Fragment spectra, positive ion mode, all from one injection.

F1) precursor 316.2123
216.123 999 C10H18NO4+
159.065 592 C7H11O4+
316.210 284 C16H30NO5+ (precursor)
115.039 208 C5H7O3+
99.043 183
176.092 183 C7H14NO4+
173.126 157
102.092 103 C5H12NO+
116.075 103
217.127 102
149.058 95
144.065 66 C6H10NO3+
123.118 65 C9H15+
105.032 59
126.056 56 C6H8NO2+
129.108 53
ID: Tentatively COC(=O)CCC(=O)OCCN1C(C)(C)CC(O)CC1(C)C (C16H29NO5, [M+H]+). (p = 0.62). It comes off at 92 s.
Chance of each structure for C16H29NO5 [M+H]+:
- COC(=O)CCC(=O)OCCN1C(C)(C)CC(O)CC1(C)C 62%
- C=C(CC(=O)OC)OOCCN1C(C)(C)CC(O)CC1(C)C 6%
- COC(=O)CCC(=O)OCCN1C(C)(C)CCC(O)C1(C)C 3%
- not listed 29%

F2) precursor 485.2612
244.130 999 C10H18N3O4+
341.183 838 C15H25N4O5+
217.134 507 C13H17N2O+
120.081 390 C8H10N+
245.129 310 C14H17N2O2+
147.077 232 C5H11N2O3+
342.183 119
70.066 112 C4H8N+
195.115 55
227.103 47 C10H15N2O4+
126.055 45 C6H8NO2+
130.051 43 C5H8NO3+
197.128 41 C10H17N2O2+
98.061 40 C5H8NO+
ID: Best ion formula, uncertain: C22H37N4O8+. (p = 0.63). It comes off at 156 s.

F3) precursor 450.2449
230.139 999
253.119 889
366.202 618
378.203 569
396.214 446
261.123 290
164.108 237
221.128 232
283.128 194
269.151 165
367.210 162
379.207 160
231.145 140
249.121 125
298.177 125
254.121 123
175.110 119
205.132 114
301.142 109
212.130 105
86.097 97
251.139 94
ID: Probably not a sample metabolite as such: magnesium adduct ion, MgC18H39N4O5Cl+. (p = 0.74). It comes off at 149 s.

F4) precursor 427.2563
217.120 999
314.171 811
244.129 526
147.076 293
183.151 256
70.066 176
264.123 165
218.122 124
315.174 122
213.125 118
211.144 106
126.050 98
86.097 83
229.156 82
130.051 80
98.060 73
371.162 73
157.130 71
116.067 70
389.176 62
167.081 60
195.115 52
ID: Fragments with one fitting formula: 98.060 C5H8NO+, 86.097 C5H12N+, 70.066 C4H8N+. Formula: undetermined. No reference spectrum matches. It comes off at 62 s.

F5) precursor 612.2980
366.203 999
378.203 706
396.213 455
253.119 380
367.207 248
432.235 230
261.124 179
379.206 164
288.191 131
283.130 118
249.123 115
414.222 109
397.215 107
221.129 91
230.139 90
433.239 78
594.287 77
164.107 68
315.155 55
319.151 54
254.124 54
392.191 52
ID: Mass differences fit C6H12O6 to 432.235, C12H20O10 to 288.191. Fragments with one fitting formula: 164.107 C10H14NO+. Formula: undetermined. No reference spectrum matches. It comes off at 148 s.

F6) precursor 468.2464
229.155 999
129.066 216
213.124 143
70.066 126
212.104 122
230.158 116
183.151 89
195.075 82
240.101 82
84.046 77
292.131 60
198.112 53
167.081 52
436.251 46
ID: Fragments with one fitting formula: 167.081 C8H11N2O2+, 129.066 C5H9N2O2+. Formula: undetermined. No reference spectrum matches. It comes off at 161 s.

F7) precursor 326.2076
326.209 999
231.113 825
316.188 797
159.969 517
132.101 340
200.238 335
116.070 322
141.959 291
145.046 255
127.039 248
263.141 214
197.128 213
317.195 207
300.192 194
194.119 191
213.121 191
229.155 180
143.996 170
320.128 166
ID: Ion formula C16H28N3O4+; adduct and structure open. A better scan would help confirm this. It comes off at 113 s.

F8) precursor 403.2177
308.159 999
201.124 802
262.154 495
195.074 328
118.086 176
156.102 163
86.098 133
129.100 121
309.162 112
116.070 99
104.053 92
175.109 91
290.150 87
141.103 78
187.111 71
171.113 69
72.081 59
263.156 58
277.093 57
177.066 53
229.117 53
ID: Fragments with one fitting formula: 171.113 C8H15N2O2+, 118.086 C5H12NO2+, 116.070 C5H10NO2+, 72.081 C4H10N+. Formula: undetermined. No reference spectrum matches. It comes off at 162 s.

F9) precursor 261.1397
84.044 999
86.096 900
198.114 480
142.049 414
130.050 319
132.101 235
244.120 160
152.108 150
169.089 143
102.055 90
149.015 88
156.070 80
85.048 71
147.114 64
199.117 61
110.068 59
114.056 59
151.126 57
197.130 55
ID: Fragments with one fitting formula: 86.096 C5H12N+, 84.044 C4H6NO+. Formula: undetermined. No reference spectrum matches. It comes off at 66 s.

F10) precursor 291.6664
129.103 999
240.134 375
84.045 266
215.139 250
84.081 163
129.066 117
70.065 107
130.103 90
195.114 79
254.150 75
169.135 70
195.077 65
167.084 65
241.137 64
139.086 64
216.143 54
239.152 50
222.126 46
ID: Fragments with one fitting formula: 84.081 C5H10N+, 84.045 C4H6NO+, 70.065 C4H8N+. Formula: undetermined. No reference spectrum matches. It comes off at 49 s.

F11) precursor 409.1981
248.129 999 C14H18NO3+
355.167 618 C20H23N2O4+
212.107 423 C14H14NO+
373.177 198 C20H25N2O5+
120.081 151 C8H10N+
230.118 147 C14H16NO2+
214.122 125 C14H16NO+
185.097 121 C13H13O+
174.093 106
116.072 104
249.131 98
213.113 92
308.160 92
356.171 90
391.184 75
247.122 72
226.109 72
407.224 56
110.072 54
406.215 53
130.064 50 C9H8N+
132.081 46 C9H10N+
ID: Ion C20H29N2O7+, likely [M+H]+ of C20H28N2O7; structure open. Likely class: Carboxylic acids and derivatives. (p = 0.85). It comes off at 162 s.

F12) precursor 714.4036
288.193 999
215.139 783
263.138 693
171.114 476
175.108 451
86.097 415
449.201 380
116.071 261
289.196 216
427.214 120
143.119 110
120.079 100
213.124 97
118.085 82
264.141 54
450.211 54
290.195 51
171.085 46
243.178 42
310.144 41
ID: Fragments with one fitting formula: 116.071 C5H10NO2+, 86.097 C5H12N+. Formula: undetermined. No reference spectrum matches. It comes off at 145 s.

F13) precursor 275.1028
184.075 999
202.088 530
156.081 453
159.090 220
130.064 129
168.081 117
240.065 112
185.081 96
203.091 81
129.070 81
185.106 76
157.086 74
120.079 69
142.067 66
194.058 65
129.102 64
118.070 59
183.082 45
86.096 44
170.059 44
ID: Mass differences fit H2O + NH3 to 240.065. Fragments with one fitting formula: 156.081 C11H10N+, 129.070 C10H9+. Formula: undetermined. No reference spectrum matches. It comes off at 161 s.

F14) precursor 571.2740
187.108 999 C8H15N2O3+
268.093 545 C11H14N3O5+
244.131 308
286.103 275 C11H16N3O6+
367.160 192
258.107 173
240.098 130 C10H14N3O4+
147.074 86
188.110 85
185.052 82
339.165 81
269.099 63
213.125 57
287.109 56
313.152 49
227.107 45 C15H15O2+
357.178 43 C15H25N4O6+
ID: Ion C24H39N6O10+, likely [M+H]+ of C24H38N6O10; structure open. (p = 0.81). It comes off at 122 s.

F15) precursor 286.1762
116.071 999 C5H10NO2+
143.117 896 C7H15N2O+
86.097 457 C5H12N+
70.066 117 C4H8N+
201.056 69
117.072 50
87.100 49
144.117 49
129.103 43 C6H13N2O+
ID: Tentatively Ala-Val-Pro, CC(N)C(=O)NC(C(=O)N1CCCC1C(=O)O)C(C)C or a related isomer (C13H23N3O4, [M+H]+). Likely class: Carboxylic acids and derivatives. (p = 0.52). It comes off at 130 s.
Chance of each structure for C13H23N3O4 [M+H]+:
- Ala-Val-Pro, CC(N)C(=O)NC(C(=O)N1CCCC1C(=O)O)C(C)C 31%
- Val-Ala-Pro, CC(NC(=O)C(N)C(C)C)C(=O)N1CCCC1C(=O)O 4%
- CC(C)CC(N)C(=O)NCC(=O)N1CCCC1C(=O)O 4%
- not listed 61%

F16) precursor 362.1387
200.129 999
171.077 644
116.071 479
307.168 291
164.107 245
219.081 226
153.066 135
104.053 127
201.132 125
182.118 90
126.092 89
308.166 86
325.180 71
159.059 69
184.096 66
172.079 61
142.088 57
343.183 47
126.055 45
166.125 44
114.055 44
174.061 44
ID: Fragments with one fitting formula: 171.077 C7H11N2O3+, 164.107 C10H14NO+, 153.066 C7H9N2O2+, 116.071 C5H10NO2+. Formula candidates: C14H24N3O6S+ (60% of fragment height). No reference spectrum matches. It comes off at 61 s.

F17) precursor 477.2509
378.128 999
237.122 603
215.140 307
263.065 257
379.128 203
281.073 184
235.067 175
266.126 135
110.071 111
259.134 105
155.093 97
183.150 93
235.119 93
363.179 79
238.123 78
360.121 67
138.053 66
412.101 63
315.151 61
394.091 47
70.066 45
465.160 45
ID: Fragments with one fitting formula: 155.093 C6H11N4O+, 110.071 C5H8N3+. Formula: undetermined. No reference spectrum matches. It comes off at 140 s.

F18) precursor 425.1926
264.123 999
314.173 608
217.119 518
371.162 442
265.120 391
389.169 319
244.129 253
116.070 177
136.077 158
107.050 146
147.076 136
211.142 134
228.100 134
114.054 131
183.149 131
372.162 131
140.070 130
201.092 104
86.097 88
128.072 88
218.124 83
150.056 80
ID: Mass differences fit 3 H2O to 371.162. Fragments with one fitting formula: 116.070 C5H10NO2+, 86.097 C5H12N+. Formula: undetermined. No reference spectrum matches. It comes off at 67 s.

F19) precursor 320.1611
127.086 999 C6H11N2O+
70.066 620 C4H8N+
263.140 472 C14H19N2O3+
155.082 334 C7H11N2O2+
110.072 178 C5H8N3+
120.081 153 C8H10N+
128.090 69
166.087 68 C9H12NO2+
264.141 65
303.136 50
ID: Likely Gly-Pro-Phe, NCC(=O)N1CCCC1C(=O)NC(Cc1ccccc1)C(=O)O or a close isomer (C16H21N3O4, [M+H]+). Likely class: Polypeptides. (p = 0.77). It comes off at 149 s.
Chance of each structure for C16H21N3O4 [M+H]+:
- Gly-Pro-Phe, NCC(=O)N1CCCC1C(=O)NC(Cc1ccccc1)C(=O)O 77%
- not listed 23%

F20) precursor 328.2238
229.155 999 C11H21N2O3+
215.140 277 C10H19N2O3+
70.066 256 C4H8N+
230.158 82
169.134 62 C9H17N2O+
183.149 57 C10H19N2O+
86.096 45 C5H12N+
ID: Tentatively Diprotin B, CC(C)CC(NC(=O)C1CCCN1C(=O)C(N)C(C)C)C(=O)O or a related isomer (C16H29N3O4, [M+H]+). Likely class: Carboxylic acids and derivatives. (p = 0.52). It comes off at 155 s.
Chance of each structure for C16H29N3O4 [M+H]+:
- Diprotin B, CC(C)CC(NC(=O)C1CCCN1C(=O)C(N)C(C)C)C(=O)O 30%
- CCC(C)C(NC(=O)C1CCCN1C(=O)C(N)C(C)C)C(=O)O 11%
- not listed 59%

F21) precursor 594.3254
337.225 999 C17H29N4O3+
230.114 937 C9H16N3O4+
155.082 869 C7H11N2O2+
594.324 723 C27H44N7O8+ (precursor)
365.220 683
183.149 481 C10H19N2O+
252.135 370 C12H18N3O3+
244.130 325
338.223 311 C21H28N3O+
213.124 308 C10H17N2O3+
519.227 263
240.169 189 C10H20N6O+•
70.065 171 C4H8N+
217.120 147 C10H13N6+
366.223 145
314.171 143 C14H24N3O5+
310.173 113 C10H24N5O6+
268.163 98
231.115 98
369.180 98
520.221 90
563.215 78
ID: Tentatively CCC(C)C(NC(=O)C1CCCN1C(=O)CNC(=O)C1CCCN1)C(=O)N1CCCC1C(=O)NC(CC(N)=O)C(=O)O or a related isomer (C27H43N7O8, [M+H]+). (p = 0.52). It comes off at 165 s.
Chance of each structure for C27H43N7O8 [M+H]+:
- CCC(C)C(NC(=O)C1CCCN1C(=O)CNC(=O)C1CCCN1)C(=O)N1CCCC1C(=O)NC(CC(N)=O)C(=O)O 43%
- not listed 57%

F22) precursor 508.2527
110.071 999 C5H8N3+
227.115 640 C11H17NO4+•
508.253 606 C22H34N7O7+ (precursor)
391.209 305 C18H27N6O4+
419.206 218
228.118 101
420.205 91
209.103 80
392.216 64
86.098 61
382.176 55
111.074 54
166.062 49
437.220 49
465.210 49 C20H29N6O7+
285.123 44
223.155 42
181.105 42
490.241 42 C22H32N7O6+
ID: Ion C22H34N7O7+, likely [M+H]+ of C22H33N7O7; structure open. Likely class: Polypeptides. (p = 0.88). It comes off at 138 s.
Chance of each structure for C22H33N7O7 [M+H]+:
- CC(C)CC(NC(=O)CNC(=O)C1CCC(=O)N1)C(=O)NC(Cc1cnc[nH]1)C(=O)NC(C)C(=O)O (in silico) 12%
- CCC(C)C(NC(=O)CNC(=O)C1CCC(=O)N1)C(=O)NC(Cc1cnc[nH]1)C(=O)NC(C)C(=O)O (in silico) 7%
- not listed 81%

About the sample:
Source: Homo sapiens
Mass spectrometer: maXis
Preparation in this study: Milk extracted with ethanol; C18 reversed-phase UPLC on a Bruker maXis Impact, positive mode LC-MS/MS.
Study design: Human breast milk from mothers of late preterm infants was profiled by untargeted metabolomics.
Clinical group: healthy
Method: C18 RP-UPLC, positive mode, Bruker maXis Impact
Material: breast milk
Extract: ethanol
